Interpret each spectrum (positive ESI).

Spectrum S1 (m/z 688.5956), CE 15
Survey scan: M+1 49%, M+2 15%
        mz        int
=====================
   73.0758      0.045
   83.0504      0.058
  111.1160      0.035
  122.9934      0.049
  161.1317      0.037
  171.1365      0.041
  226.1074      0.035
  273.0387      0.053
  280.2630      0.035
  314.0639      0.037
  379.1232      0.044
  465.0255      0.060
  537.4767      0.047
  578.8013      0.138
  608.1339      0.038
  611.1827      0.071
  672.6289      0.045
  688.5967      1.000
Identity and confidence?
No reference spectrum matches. No confident formula. Elutes at 14.1 min.

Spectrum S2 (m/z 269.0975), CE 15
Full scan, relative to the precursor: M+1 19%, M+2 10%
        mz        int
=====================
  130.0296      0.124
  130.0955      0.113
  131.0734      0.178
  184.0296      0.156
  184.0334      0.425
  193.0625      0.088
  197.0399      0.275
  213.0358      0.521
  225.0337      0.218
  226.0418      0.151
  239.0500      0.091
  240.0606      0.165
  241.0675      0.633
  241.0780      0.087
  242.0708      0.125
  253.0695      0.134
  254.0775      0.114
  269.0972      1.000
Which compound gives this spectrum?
[M+H]+ of C17H16OS; best candidate, uncertain: 2,4-Diethyl-thioxanthen-9-one, CCc1cc(CC)c2sc3ccccc3c(=O)c2c1. A better scan would help confirm this. Confidence 0.59. Elutes at 14.0 min.
Candidates for C17H16OS [M+H]+, with the chance of each: 2,4-Diethyl-thioxanthen-9-one, CCc1cc(CC)c2sc3ccccc3c(=O)c2c1 (0.59); not listed (0.41)
Fragment ions: 193.0625 C14H9O+ loss of C3H8S; 197.0399 C13H9S+ loss of C4H8O; 213.0358 C13H9OS+ loss of C4H8; 225.0337 C14H9OS+ loss of C3H8; 239.0500 C15H11OS+ loss of C2H6; 241.0675 C15H13OS+ loss of C2H4; 253.0695 C16H13OS+ loss of CH4; 269.0972 C17H17OS+ precursor

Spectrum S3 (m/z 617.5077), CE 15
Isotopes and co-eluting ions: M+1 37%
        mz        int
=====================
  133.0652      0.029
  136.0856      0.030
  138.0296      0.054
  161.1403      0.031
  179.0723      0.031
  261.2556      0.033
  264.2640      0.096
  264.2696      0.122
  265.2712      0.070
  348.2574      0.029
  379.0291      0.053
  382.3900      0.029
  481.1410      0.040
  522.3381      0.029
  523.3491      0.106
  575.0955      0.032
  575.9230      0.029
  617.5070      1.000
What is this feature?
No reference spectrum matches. No confident formula. Elutes at 14.0 min.

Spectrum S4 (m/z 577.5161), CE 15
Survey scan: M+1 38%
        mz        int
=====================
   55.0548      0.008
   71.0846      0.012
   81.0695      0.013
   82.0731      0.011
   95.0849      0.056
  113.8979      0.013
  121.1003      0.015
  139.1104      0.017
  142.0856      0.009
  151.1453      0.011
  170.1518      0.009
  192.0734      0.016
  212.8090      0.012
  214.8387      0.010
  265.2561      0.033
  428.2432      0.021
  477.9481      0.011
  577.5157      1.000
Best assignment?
Tentative composition C37H69O4+. A better scan would help confirm this. Elutes at 14.1 min.

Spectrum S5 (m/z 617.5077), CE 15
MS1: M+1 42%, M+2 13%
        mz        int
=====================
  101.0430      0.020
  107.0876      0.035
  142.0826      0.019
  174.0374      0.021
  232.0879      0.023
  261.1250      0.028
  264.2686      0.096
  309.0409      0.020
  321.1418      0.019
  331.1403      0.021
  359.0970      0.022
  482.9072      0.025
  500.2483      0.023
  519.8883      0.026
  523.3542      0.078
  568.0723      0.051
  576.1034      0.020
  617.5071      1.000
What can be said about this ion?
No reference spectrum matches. No confident formula. Elutes at 14.1 min.

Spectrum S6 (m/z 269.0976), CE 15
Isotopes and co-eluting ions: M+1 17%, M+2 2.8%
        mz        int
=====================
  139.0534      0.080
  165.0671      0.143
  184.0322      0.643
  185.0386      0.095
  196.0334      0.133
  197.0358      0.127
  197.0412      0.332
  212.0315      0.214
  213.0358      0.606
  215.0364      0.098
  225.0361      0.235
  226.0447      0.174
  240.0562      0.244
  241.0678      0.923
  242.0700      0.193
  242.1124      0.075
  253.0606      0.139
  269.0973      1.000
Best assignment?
[M+H]+ of C17H16OS; best candidate, uncertain: 2,4-Diethyl-thioxanthen-9-one, CCc1cc(CC)c2sc3ccccc3c(=O)c2c1. A better scan would help confirm this. Confidence 0.59. Elutes at 14.0 min.
Candidates for C17H16OS [M+H]+, with the chance of each: 2,4-Diethyl-thioxanthen-9-one, CCc1cc(CC)c2sc3ccccc3c(=O)c2c1 (0.59); not listed (0.41)
Fragment ions: 139.0534 C11H7+; 197.0412 C13H9S+ loss of C4H8O; 213.0358 C13H9OS+ loss of C4H8; 225.0361 C14H9OS+ loss of C3H8; 241.0678 C15H13OS+ loss of C2H4; 269.0973 C17H17OS+ precursor

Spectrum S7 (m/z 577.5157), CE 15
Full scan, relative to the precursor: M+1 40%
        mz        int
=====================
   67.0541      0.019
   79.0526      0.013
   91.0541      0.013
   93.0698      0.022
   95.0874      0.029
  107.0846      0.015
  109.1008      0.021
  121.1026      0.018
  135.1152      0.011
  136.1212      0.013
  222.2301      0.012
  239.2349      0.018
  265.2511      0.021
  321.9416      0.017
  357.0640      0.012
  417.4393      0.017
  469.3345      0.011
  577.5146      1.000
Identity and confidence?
Composition C37H69O4+; not identified further. A better scan would help confirm this. Elutes at 14.0 min.

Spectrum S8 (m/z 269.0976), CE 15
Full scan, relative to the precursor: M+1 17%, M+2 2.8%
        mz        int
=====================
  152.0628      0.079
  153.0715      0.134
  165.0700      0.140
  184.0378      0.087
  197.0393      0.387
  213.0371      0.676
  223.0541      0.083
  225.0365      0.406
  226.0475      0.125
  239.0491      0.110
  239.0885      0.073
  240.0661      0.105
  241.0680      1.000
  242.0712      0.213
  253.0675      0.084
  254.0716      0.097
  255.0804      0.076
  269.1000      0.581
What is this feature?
[M+H]+ of C17H16OS; best candidate, uncertain: 2,4-Diethyl-thioxanthen-9-one, CCc1cc(CC)c2sc3ccccc3c(=O)c2c1. A better scan would help confirm this. Confidence 0.59. Elutes at 14.0 min.
Candidates for C17H16OS [M+H]+, with the chance of each: 2,4-Diethyl-thioxanthen-9-one, CCc1cc(CC)c2sc3ccccc3c(=O)c2c1 (0.59); not listed (0.41)
Fragment ions: 153.0715 C9H13S+; 165.0700 C13H9+; 197.0393 C13H9S+ loss of C4H8O; 213.0371 C13H9OS+ loss of C4H8; 223.0541 C15H11S+ loss of C2H6O; 225.0365 C14H9OS+ loss of C3H8; 239.0491 C15H11OS+ loss of C2H6; 239.0885 C16H15S+ loss of CH2O; 241.0680 C15H13OS+ loss of C2H4; 253.0675 C16H13OS+ loss of CH4; 255.0804 C16H15OS+ loss of CH2; 269.1000 C17H17OS+ precursor

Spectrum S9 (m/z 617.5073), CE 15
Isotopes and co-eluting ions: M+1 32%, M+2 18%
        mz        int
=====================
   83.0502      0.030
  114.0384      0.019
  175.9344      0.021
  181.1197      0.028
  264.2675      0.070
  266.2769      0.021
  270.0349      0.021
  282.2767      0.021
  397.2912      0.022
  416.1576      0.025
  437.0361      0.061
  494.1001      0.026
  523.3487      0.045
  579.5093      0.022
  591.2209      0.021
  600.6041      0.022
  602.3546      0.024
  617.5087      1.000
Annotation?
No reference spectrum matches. No confident formula. Elutes at 14.1 min.

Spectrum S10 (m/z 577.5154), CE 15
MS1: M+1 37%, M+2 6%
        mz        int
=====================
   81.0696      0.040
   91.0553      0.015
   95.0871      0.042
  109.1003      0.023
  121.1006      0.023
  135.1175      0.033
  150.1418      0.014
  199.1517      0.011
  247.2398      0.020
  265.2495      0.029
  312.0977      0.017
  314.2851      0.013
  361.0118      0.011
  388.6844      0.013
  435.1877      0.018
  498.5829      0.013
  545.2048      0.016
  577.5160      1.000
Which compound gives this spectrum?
Composition C37H69O4+; not identified further. A better scan would help confirm this. Elutes at 14.0 min.

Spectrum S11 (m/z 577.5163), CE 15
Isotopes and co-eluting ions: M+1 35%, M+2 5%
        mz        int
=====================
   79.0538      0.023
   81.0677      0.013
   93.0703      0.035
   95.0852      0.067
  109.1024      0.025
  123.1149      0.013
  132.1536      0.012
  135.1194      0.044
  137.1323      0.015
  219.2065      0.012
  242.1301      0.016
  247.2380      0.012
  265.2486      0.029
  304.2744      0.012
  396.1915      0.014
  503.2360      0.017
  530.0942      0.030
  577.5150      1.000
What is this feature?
Tentative composition C37H69O4+. Elutes at 13.9 min.

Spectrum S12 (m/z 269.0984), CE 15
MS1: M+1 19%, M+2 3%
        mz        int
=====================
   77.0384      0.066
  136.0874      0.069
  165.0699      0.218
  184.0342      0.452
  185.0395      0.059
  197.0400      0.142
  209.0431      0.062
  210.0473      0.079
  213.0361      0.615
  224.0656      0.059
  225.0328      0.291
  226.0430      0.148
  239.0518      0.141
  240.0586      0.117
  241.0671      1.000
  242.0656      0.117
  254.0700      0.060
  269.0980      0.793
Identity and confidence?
[M+H]+ of C17H16OS; best candidate, uncertain: 2,4-Diethyl-thioxanthen-9-one, CCc1cc(CC)c2sc3ccccc3c(=O)c2c1. Class: Benzothiophenes. A better scan would help confirm this. Confidence 0.59. Elutes at 13.9 min.
Candidates for C17H16OS [M+H]+, with the chance of each: 2,4-Diethyl-thioxanthen-9-one, CCc1cc(CC)c2sc3ccccc3c(=O)c2c1 (0.59); not listed (0.41)
Fragment ions: 77.0384 C6H5+; 165.0699 C13H9+; 197.0400 C13H9S+ loss of C4H8O; 209.0431 C14H9S+ loss of C3H8O; 213.0361 C13H9OS+ loss of C4H8; 239.0518 C15H11OS+ loss of C2H6; 241.0671 C15H13OS+ loss of C2H4; 269.0980 C17H17OS+ precursor

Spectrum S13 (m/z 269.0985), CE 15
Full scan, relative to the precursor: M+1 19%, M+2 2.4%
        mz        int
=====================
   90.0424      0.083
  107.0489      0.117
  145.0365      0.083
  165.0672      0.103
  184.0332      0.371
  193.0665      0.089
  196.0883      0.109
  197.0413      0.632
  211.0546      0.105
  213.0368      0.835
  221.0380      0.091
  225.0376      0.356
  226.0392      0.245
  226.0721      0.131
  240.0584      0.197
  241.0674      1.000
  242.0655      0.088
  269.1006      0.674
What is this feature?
[M+H]+ of C17H16OS; best candidate, uncertain: 2,4-Diethyl-thioxanthen-9-one, CCc1cc(CC)c2sc3ccccc3c(=O)c2c1. A better scan would help confirm this. Confidence 0.59. Elutes at 13.9 min.
Candidates for C17H16OS [M+H]+, with the chance of each: 2,4-Diethyl-thioxanthen-9-one, CCc1cc(CC)c2sc3ccccc3c(=O)c2c1 (0.59); not listed (0.41)
Fragment ions: 107.0489 C7H7O+; 193.0665 C11H13OS+ loss of C6H4; 197.0413 C13H9S+ loss of C4H8O; 211.0546 C14H11S+ loss of C3H6O; 213.0368 C13H9OS+ loss of C4H8; 225.0376 C14H9OS+ loss of C3H8; 241.0674 C15H13OS+ loss of C2H4; 269.1006 C17H17OS+ precursor

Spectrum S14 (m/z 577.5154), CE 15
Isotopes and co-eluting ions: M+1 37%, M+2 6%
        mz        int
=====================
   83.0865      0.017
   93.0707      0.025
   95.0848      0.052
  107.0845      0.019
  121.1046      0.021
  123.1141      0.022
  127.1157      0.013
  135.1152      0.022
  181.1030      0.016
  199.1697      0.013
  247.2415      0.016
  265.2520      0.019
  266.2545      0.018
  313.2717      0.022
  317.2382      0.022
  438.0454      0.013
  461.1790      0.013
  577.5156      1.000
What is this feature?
Tentative composition C37H69O4+. Elutes at 14.0 min.

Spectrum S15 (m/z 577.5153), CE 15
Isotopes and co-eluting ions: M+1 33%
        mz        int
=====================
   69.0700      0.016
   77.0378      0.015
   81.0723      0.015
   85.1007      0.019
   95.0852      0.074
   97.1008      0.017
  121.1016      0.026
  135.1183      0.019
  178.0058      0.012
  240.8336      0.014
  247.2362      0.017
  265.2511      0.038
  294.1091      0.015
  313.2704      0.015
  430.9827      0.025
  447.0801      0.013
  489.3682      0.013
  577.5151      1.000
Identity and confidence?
Tentative composition C37H69O4+. Confidence 0.62. Elutes at 14.0 min.
Fragment ions: 69.0700 C5H9+; 77.0378 C6H5+; 85.1007 C6H13+; 95.0852 C7H11+; 97.1008 C7H13+; 121.1016 C9H13+; 265.2511 C18H33O+; 313.2704 C19H37O3+; 577.5151 C37H69O4+ precursor

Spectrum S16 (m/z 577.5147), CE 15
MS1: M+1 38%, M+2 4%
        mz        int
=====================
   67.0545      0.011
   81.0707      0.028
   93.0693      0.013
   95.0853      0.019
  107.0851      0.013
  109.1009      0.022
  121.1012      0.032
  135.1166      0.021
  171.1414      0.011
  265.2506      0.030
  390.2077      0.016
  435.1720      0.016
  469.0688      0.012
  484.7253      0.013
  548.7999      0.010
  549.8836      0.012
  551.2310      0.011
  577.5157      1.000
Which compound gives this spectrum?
Tentative composition C37H69O4+. A better scan would help confirm this. Elutes at 14.1 min.

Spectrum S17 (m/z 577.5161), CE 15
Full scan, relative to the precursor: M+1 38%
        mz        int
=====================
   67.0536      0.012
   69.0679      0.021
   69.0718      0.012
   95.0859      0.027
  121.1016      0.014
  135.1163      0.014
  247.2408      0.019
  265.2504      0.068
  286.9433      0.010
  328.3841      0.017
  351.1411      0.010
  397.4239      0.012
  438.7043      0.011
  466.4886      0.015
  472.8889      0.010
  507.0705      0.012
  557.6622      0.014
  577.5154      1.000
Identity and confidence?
Tentative composition C37H69O4+. A better scan would help confirm this. Elutes at 14.1 min.

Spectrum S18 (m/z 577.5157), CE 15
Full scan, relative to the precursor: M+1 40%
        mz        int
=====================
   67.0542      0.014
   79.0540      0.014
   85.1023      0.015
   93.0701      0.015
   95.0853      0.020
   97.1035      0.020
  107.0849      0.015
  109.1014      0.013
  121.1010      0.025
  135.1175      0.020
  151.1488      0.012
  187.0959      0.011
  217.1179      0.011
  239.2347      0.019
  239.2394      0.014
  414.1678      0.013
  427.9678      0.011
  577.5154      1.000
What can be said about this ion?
Composition C37H69O4+; not identified further. A better scan would help confirm this. Confidence 0.94. Elutes at 14.0 min.
Fragment ions: 67.0542 C5H7+; 79.0540 C6H7+; 85.1023 C6H13+; 93.0701 C7H9+; 95.0853 C7H11+; 107.0849 C8H11+; 109.1014 C8H13+; 121.1010 C9H13+; 135.1175 C10H15+; 151.1488 C11H19+; 187.0959 C9H15O4+; 239.2347 C16H31O+; 577.5154 C37H69O4+ precursor

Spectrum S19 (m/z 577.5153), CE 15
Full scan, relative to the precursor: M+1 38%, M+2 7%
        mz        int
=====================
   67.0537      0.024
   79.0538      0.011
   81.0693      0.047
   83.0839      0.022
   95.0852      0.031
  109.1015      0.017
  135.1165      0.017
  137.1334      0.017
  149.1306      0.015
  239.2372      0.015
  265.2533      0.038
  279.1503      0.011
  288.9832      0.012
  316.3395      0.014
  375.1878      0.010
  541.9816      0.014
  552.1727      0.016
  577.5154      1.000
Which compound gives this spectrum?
Tentative composition C37H69O4+. Confidence 0.58. Elutes at 14.1 min.
Fragment ions: 67.0537 C5H7+; 79.0538 C6H7+; 81.0693 C6H9+; 83.0839 C6H11+; 95.0852 C7H11+; 109.1015 C8H13+; 135.1165 C10H15+; 137.1334 C10H17+; 149.1306 C11H17+; 239.2372 C16H31O+; 265.2533 C18H33O+; 577.5154 C37H69O4+ precursor

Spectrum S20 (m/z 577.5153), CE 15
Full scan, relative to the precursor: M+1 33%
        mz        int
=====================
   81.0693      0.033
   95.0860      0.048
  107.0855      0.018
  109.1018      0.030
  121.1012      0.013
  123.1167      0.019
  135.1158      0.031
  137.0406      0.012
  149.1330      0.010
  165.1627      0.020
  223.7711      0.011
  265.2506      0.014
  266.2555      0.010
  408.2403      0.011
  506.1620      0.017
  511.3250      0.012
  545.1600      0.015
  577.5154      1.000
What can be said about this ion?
Composition C37H69O4+; not identified further. A better scan would help confirm this. Confidence 0.93. Elutes at 13.9 min.
Fragment ions: 81.0693 C6H9+; 95.0860 C7H11+; 107.0855 C8H11+; 109.1018 C8H13+; 121.1012 C9H13+; 123.1167 C9H15+; 135.1158 C10H15+; 149.1330 C11H17+; 165.1627 C12H21+; 265.2506 C18H33O+; 577.5154 C37H69O4+ precursor

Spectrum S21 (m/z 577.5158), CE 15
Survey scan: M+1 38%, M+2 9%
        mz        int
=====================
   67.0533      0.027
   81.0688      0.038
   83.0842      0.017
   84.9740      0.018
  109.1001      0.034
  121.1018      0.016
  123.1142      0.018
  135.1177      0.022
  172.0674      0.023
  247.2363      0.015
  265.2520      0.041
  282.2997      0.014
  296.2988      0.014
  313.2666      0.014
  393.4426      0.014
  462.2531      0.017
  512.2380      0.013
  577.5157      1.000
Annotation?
Tentative composition C37H69O4+. A better scan would help confirm this. Elutes at 13.9 min.

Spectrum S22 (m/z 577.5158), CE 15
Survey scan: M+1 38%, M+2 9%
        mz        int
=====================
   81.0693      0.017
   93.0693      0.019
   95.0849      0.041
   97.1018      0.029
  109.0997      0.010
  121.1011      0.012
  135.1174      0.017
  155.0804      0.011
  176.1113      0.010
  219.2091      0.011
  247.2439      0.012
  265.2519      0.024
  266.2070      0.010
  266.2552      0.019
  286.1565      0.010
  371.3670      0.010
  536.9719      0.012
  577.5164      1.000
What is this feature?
Tentative composition C37H69O4+. A better scan would help confirm this. Confidence 0.90. Elutes at 13.9 min.
Fragment ions: 81.0693 C6H9+; 93.0693 C7H9+; 95.0849 C7H11+; 97.1018 C7H13+; 109.0997 C8H13+; 121.1011 C9H13+; 135.1174 C10H15+; 219.2091 C16H27+; 247.2439 C18H31+; 265.2519 C18H33O+; 371.3670 C27H47+; 577.5164 C37H69O4+ precursor

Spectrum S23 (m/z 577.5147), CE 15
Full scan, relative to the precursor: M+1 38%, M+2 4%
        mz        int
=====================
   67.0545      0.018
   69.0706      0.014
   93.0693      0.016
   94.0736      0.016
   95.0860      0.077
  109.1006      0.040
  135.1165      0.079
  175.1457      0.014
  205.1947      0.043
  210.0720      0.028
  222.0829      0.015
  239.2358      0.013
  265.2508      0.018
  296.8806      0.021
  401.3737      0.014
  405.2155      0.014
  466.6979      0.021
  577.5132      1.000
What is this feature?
Composition C37H69O4+; not identified further. A better scan would help confirm this. Confidence 0.90. Elutes at 14.1 min.
Fragment ions: 67.0545 C5H7+; 69.0706 C5H9+; 93.0693 C7H9+; 95.0860 C7H11+; 109.1006 C8H13+; 135.1165 C10H15+; 175.1457 C13H19+; 205.1947 C15H25+; 239.2358 C16H31O+; 265.2508 C18H33O+; 401.3737 C28H49O+; 577.5132 C37H69O4+ precursor

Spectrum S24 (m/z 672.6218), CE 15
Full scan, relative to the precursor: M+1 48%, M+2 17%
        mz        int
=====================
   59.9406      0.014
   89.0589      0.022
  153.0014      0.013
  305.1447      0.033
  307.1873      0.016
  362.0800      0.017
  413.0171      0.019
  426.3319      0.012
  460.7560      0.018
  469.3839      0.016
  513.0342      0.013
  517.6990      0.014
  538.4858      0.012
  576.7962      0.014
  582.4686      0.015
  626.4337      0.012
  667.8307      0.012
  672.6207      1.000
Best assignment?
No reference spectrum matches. No confident formula. Elutes at 13.9 min.

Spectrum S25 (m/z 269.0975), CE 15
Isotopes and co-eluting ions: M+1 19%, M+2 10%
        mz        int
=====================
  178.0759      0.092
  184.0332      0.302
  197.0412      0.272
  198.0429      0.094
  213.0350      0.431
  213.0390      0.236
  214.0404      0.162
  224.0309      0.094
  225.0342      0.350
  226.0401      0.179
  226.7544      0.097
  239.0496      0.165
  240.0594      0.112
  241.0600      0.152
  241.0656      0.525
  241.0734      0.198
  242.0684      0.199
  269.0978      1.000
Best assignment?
[M+H]+ of C17H16OS; best candidate, uncertain: 2,4-Diethyl-thioxanthen-9-one, CCc1cc(CC)c2sc3ccccc3c(=O)c2c1. Confidence 0.60. Elutes at 14.0 min.
Candidates for C17H16OS [M+H]+, with the chance of each: 2,4-Diethyl-thioxanthen-9-one, CCc1cc(CC)c2sc3ccccc3c(=O)c2c1 (0.60); not listed (0.40)
Fragment ions: 197.0412 C13H9S+ loss of C4H8O; 213.0350 C13H9OS+ loss of C4H8; 225.0342 C14H9OS+ loss of C3H8; 239.0496 C15H11OS+ loss of C2H6; 241.0656 C15H13OS+ loss of C2H4; 269.0978 C17H17OS+ precursor

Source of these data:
Acquired on: Waters SYNAPT G2-S
